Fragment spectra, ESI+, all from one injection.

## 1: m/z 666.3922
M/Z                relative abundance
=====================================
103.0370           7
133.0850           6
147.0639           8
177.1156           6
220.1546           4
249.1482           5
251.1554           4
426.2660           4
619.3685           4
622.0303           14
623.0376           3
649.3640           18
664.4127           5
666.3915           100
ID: Precursor loses NH3 to 649.3640. Small ions: 103.0370 C4H7O3+. Retention time: 183 s.

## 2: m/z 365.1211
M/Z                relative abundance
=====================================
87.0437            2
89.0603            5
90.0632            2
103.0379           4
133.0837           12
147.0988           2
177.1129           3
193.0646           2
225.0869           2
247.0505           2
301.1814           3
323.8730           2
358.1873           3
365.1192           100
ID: Small ions: 103.0379 C4H7O3+, 89.0603 C4H9O2+, 87.0437 C4H7O2+. Often a marker: 89.0603 (polyethylene glycol unit); isomers are possible. Retention time: 188 s.

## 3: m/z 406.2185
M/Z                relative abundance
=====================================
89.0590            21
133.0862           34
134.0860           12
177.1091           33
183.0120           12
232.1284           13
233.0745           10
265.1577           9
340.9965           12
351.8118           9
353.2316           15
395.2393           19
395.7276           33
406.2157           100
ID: Best ion formula, uncertain: C22H32NO6+. This spectrum alone may not be enough to confirm it. Retention time: 192 s.

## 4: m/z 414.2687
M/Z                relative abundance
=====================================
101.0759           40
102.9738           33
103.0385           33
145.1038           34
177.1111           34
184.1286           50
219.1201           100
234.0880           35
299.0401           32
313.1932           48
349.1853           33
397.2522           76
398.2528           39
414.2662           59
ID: Small ions: 103.0385 C4H7O3+. Retention time: 199 s.

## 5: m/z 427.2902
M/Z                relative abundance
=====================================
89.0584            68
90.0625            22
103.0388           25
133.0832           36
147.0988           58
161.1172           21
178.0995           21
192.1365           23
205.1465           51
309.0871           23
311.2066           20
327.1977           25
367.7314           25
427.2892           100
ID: Small ions: 89.0584 C4H9O2+. Often a marker: 89.0584 (polyethylene glycol unit); isomers are possible. Retention time: 201 s.

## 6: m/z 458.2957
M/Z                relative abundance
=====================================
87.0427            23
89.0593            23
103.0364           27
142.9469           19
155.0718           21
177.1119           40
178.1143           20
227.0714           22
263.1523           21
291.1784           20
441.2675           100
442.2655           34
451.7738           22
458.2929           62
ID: Precursor loses NH3 to 441.2675. Small ions: 89.0593 C4H9O2+, 87.0427 C4H7O2+. Often a marker: 89.0593 (polyethylene glycol unit); isomers are possible. Retention time: 204 s.

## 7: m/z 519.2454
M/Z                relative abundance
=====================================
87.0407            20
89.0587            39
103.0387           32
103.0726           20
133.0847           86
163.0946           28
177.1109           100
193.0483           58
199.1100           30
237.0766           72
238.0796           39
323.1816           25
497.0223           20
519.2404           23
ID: Best ion formula, uncertain: C24H39O12+. Another ion of the same compound would help confirm this. Retention time: 209 s.

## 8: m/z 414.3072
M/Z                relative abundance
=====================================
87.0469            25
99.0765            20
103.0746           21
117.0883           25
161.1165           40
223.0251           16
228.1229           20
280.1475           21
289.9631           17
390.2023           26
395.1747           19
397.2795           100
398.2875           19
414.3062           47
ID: Precursor loses NH3 to 397.2795. Retention time: 211 s.

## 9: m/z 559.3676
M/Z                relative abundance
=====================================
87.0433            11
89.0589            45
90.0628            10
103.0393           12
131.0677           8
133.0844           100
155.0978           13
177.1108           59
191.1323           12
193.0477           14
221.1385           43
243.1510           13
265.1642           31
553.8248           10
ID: Fragment formulas: 221.1385 C10H21O5+, 177.1108 C8H17O4+, 133.0844 C6H13O3+, 89.0589 C4H9O2+. Best ion formula, uncertain: C26H55O12+. Retention time: 212 s.
Ranked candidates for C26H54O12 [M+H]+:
  CCCCOCCOCCOCCOCCOCCOCCOCCOCCOCCOCCOCCO (29%)
  something else (71%)

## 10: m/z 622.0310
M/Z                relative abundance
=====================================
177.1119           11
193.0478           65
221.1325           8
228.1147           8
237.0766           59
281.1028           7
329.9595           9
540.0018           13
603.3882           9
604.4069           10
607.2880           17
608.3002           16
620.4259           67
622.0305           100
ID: Unassigned. Retention time: 215 s.

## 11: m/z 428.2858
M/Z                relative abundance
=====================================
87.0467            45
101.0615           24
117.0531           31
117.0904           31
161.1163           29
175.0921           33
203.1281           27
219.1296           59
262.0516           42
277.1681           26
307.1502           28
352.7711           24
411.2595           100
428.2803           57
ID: Precursor loses NH3 to 411.2595. Small ions: 117.0531 C5H9O3+, 101.0615 C5H9O2+. Retention time: 215 s.

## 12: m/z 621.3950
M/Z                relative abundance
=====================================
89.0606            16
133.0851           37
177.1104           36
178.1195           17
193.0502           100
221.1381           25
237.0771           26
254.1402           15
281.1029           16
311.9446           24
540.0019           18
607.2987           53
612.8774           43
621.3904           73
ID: Small ions: 89.0606 C4H9O2+. Often a marker: 89.0606 (polyethylene glycol unit); isomers are possible. Retention time: 216 s.

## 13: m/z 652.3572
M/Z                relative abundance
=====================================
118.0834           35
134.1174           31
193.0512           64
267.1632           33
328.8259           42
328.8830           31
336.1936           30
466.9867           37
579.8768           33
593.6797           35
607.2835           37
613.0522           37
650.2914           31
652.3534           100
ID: Small ions: 134.1174 C6H16NO2+. Retention time: 216 s.

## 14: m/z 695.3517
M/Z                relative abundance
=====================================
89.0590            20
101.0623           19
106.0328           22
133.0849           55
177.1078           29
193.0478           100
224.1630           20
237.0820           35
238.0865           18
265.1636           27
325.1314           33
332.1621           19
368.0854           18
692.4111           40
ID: Best ion formula, uncertain: C32H55O16+. Another ion of the same compound would help confirm this. Retention time: 222 s.

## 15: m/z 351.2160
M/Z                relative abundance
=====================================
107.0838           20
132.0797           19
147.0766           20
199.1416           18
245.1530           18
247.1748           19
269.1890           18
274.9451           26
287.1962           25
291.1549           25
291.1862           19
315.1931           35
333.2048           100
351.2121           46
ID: Precursor loses H2O to 333.2048, 2 H2O to 315.1931. Fragment formulas: 333.2048 C20H29O4+, 315.1931 C20H27O3+, 269.1890 C19H25O+, 245.1530 C16H21O2+, 107.0838 C8H11+. Composition C20H31O5+; not identified further. Retention time: 225 s.

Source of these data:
Source: Homo sapiens
Acquired on: maXis
Preparation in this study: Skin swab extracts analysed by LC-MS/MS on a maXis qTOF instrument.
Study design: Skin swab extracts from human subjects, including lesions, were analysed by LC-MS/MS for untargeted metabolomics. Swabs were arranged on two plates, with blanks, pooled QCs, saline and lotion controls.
Material: skin swab extract
Title: skin swabs
